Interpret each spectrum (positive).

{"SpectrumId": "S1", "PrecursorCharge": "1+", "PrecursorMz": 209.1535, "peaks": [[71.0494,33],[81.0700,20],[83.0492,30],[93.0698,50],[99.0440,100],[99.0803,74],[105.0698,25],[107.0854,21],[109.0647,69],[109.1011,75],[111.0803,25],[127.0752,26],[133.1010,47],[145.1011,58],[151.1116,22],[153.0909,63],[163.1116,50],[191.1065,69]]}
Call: C13H21O2+; most likely C13H20O2 as [M+H]+. No structure assigned. tR 147 s.
Peak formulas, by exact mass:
163.1116 C11H15O+
153.0909 C9H13O2+
151.1116 C10H15O+
145.1011 C11H13+
133.1010 C10H13+
127.0752 C7H11O2+
111.0803 C7H11O+
109.1011 C8H13+
109.0647 C7H9O+
107.0854 C8H11+
105.0698 C8H9+
99.0803 C6H11O+
99.0440 C5H7O2+
93.0698 C7H9+
83.0492 C5H7O+
81.0700 C6H9+
71.0494 C4H7O+

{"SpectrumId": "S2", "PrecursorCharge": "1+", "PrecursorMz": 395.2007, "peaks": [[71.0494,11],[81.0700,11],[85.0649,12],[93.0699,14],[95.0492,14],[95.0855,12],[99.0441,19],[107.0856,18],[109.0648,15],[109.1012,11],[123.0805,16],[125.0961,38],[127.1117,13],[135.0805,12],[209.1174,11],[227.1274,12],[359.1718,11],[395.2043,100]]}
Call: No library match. Candidate ion formulas, none certain: C28H27O2+, score 0.75; C20H31N2O4S+, score 0.23. If C28H27O2+: peaks explained: 127.1117 C8H15O+, 109.1012 C8H13+, 109.0648 C7H9O+, 107.0856 C8H11+, 99.0441 C5H7O2+, 95.0855 C7H11+, 95.0492 C6H7O+, 93.0699 C7H9+, 85.0649 C5H9O+, 81.0700 C6H9+, 71.0494 C4H7O+. tR 151 s.

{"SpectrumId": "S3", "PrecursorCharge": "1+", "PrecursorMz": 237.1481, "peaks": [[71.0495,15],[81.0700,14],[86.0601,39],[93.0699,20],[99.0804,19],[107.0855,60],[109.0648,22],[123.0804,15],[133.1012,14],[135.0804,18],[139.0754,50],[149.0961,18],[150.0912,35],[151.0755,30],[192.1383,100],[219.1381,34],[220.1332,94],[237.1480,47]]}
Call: C14H21O3+; most likely C14H20O3 as [M+H]+. No structure assigned. tR 150 s.
Peak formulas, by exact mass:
237.1480 C14H21O3+ precursor
219.1381 C14H19O2+
151.0755 C9H11O2+
149.0961 C10H13O+
139.0754 C8H11O2+
133.1012 C10H13+
109.0648 C7H9O+
107.0855 C8H11+
99.0804 C6H11O+
93.0699 C7H9+
81.0700 C6H9+
71.0495 C4H7O+

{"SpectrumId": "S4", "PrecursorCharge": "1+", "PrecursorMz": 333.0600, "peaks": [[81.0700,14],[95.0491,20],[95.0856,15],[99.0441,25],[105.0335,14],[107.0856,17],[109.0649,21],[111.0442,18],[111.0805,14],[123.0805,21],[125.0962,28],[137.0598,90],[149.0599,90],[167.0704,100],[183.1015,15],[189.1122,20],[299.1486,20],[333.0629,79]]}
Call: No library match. Candidate ion formulas, none certain: C16H13O8+, score 0.65. If C16H13O8+: assigned ions: 149.0599 C9H9O2+, 137.0598 C8H9O2+, 111.0442 C6H7O2+, 105.0335 C7H5O+, 99.0441 C5H7O2+, 95.0491 C6H7O+. tR 150 s.

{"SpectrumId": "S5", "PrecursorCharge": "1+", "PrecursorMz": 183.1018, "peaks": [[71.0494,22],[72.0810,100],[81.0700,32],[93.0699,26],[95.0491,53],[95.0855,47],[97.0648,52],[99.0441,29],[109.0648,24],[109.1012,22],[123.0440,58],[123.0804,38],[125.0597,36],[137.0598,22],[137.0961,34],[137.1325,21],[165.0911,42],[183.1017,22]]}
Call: The ion is C10H15O3+. tR 146 s.
Peak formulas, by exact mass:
183.1017 C10H15O3+ precursor
165.0911 C10H13O2+
137.0961 C9H13O+
137.0598 C8H9O2+
125.0597 C7H9O2+
123.0440 C7H7O2+
109.1012 C8H13+
109.0648 C7H9O+
99.0441 C5H7O2+
97.0648 C6H9O+
95.0855 C7H11+
95.0491 C6H7O+
93.0699 C7H9+
81.0700 C6H9+
71.0494 C4H7O+

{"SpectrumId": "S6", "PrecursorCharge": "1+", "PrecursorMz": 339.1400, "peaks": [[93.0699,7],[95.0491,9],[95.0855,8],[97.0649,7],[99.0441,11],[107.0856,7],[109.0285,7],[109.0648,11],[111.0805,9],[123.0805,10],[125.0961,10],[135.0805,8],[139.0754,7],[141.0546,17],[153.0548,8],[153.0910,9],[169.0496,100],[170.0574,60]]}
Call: Tentative composition C15H24NaO7+. The call may need more than this one scan. tR 151 s.
Peak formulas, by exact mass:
170.0574 C8H10O4+•
169.0496 C8H9O4+
153.0910 C9H13O2+
153.0548 C8H9O3+
141.0546 C7H9O3+
139.0754 C8H11O2+
111.0805 C7H11O+
109.0648 C7H9O+
109.0285 C6H5O2+
107.0856 C8H11+
99.0441 C5H7O2+
97.0649 C6H9O+
95.0855 C7H11+
95.0491 C6H7O+
93.0699 C7H9+

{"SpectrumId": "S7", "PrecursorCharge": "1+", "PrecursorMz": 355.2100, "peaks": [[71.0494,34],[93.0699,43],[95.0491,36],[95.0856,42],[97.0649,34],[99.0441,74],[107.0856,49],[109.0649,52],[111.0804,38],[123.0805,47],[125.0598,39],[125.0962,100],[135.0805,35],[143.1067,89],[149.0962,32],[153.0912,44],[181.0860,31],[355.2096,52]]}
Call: Tentative composition C19H31O6+. This scan alone may not settle the call. tR 151 s.
Peak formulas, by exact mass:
355.2096 C19H31O6+ precursor
181.0860 C10H13O3+
153.0912 C9H13O2+
149.0962 C10H13O+
143.1067 C8H15O2+
125.0598 C7H9O2+
111.0804 C7H11O+
109.0649 C7H9O+
107.0856 C8H11+
99.0441 C5H7O2+
97.0649 C6H9O+
95.0856 C7H11+
95.0491 C6H7O+
93.0699 C7H9+
71.0494 C4H7O+

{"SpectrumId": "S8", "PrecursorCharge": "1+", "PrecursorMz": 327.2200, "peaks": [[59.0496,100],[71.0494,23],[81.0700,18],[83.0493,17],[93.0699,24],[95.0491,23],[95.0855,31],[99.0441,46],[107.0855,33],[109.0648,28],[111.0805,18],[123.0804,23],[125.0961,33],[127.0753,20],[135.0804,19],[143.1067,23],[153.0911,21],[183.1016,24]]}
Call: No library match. Formula: undetermined. Fragments with one fitting formula: 107.0855 C8H11+, 95.0855 C7H11+, 93.0699 C7H9+, 81.0700 C6H9+, 59.0496 C3H7O+. tR 148 s.

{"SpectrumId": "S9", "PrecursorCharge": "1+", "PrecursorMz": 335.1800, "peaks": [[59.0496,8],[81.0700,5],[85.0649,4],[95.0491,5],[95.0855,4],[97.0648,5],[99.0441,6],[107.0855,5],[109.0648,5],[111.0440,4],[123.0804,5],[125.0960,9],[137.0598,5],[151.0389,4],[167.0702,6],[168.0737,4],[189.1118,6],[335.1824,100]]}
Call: C17H28NaO5+; most likely C17H28O5 as [M+Na]+. No structure assigned. tR 150 s.
Peak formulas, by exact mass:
335.1824 C17H28NaO5+ precursor
189.1118 C9H17O4+
167.0702 C9H11O3+
151.0389 C8H7O3+
137.0598 C8H9O2+
111.0440 C6H7O2+
109.0648 C7H9O+
107.0855 C8H11+
99.0441 C5H7O2+
97.0648 C6H9O+
95.0855 C7H11+
95.0491 C6H7O+
85.0649 C5H9O+
81.0700 C6H9+
59.0496 C3H7O+

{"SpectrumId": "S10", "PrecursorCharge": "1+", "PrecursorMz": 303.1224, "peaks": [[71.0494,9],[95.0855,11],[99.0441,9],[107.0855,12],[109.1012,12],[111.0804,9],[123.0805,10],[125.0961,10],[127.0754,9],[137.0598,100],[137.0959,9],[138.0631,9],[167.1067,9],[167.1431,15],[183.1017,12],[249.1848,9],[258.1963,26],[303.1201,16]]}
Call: Tentative composition C17H19O5+. tR 151 s.
Peak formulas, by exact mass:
303.1201 C17H19O5+ precursor
183.1017 C10H15O3+
167.1067 C10H15O2+
137.0959 C9H13O+
137.0598 C8H9O2+
127.0754 C7H11O2+
111.0804 C7H11O+
109.1012 C8H13+
107.0855 C8H11+
99.0441 C5H7O2+
95.0855 C7H11+
71.0494 C4H7O+

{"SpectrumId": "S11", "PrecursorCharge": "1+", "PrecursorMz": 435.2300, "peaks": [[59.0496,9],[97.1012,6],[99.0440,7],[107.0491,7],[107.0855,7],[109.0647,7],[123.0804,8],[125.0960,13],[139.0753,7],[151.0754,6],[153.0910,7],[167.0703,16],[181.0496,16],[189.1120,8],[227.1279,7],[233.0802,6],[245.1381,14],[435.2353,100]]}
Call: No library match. Candidate ion formulas, none certain: C24H36O5P+, score 0.34. Fragments with one fitting formula: 107.0855 C8H11+, 97.1012 C7H13+, 59.0496 C3H7O+. tR 150 s.

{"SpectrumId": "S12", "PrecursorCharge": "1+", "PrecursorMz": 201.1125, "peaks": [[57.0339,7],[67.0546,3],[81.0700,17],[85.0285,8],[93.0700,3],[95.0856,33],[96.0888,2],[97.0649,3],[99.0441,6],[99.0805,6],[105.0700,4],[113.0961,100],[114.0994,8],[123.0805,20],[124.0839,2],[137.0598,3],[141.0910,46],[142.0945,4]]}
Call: C10H17O4+; most likely C10H16O4 as [M+H]+. No structure assigned. tR 148 s.
Peak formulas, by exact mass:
141.0910 C8H13O2+
113.0961 C7H13O+
99.0805 C6H11O+
99.0441 C5H7O2+
95.0856 C7H11+
85.0285 C4H5O2+
81.0700 C6H9+
57.0339 C3H5O+

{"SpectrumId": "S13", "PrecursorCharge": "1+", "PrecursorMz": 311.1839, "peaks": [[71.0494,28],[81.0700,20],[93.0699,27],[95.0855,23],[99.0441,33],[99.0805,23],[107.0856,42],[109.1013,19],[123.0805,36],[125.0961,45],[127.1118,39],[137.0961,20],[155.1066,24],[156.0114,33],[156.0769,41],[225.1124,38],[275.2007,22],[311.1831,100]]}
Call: Tentative composition C17H27O5+. This scan alone may not settle the call. tR 152 s.
Chance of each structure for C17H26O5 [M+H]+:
Botrydial, CC(=O)OC1CC(C)C(C=O)C2(O)C1C(C)(C)CC2(C)C=O: 0.15
Penisporolide B, CCCC(=O)CCC1CCC2(CC3OC(=O)C(C)(C)C3O2)O1: 0.04
not listed: 0.81
Peak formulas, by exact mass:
311.1831 C17H27O5+ precursor
225.1124 C12H17O4+
155.1066 C9H15O2+
137.0961 C9H13O+
127.1118 C8H15O+
109.1013 C8H13+
107.0856 C8H11+
99.0805 C6H11O+
99.0441 C5H7O2+
95.0855 C7H11+
93.0699 C7H9+
81.0700 C6H9+
71.0494 C4H7O+

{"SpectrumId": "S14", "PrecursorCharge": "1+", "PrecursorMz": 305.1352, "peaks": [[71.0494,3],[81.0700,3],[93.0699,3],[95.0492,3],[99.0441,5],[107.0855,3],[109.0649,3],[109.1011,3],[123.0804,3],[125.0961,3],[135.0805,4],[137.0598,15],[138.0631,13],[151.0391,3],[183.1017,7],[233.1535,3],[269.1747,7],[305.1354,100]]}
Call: Tentative composition C15H22NaO5+. tR 149 s.
Chance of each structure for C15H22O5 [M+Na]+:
Octyl gallate, CCCCCCCCOC(=O)c1cc(O)c(O)c(O)c1: 0.16
not listed: 0.84
Peak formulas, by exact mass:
305.1354 C15H22NaO5+ precursor
183.1017 C10H15O3+
151.0391 C8H7O3+
137.0598 C8H9O2+
109.1011 C8H13+
109.0649 C7H9O+
107.0855 C8H11+
99.0441 C5H7O2+
95.0492 C6H7O+
93.0699 C7H9+
81.0700 C6H9+
71.0494 C4H7O+

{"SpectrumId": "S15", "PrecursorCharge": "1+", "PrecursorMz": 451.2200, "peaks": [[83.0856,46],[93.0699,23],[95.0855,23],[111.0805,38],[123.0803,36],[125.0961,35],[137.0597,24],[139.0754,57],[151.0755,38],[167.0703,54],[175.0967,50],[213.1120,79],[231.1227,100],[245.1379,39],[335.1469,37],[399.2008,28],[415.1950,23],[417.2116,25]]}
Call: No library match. Candidate ion formulas, none certain: C20H35O11+, score 0.19. Fragments with one fitting formula: 95.0855 C7H11+, 93.0699 C7H9+, 83.0856 C6H11+. tR 149 s.

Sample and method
Sample origin: Homo sapiens
Mass spectrometer: Q Exactive
Sample: extract: ethanol-water (9:1); material: oral cavity swab; method: C18 reverse phase, positive ESI, Q Exactive; time: day 2
Tags: SEED, untargeted metabolomics, fecal
Repository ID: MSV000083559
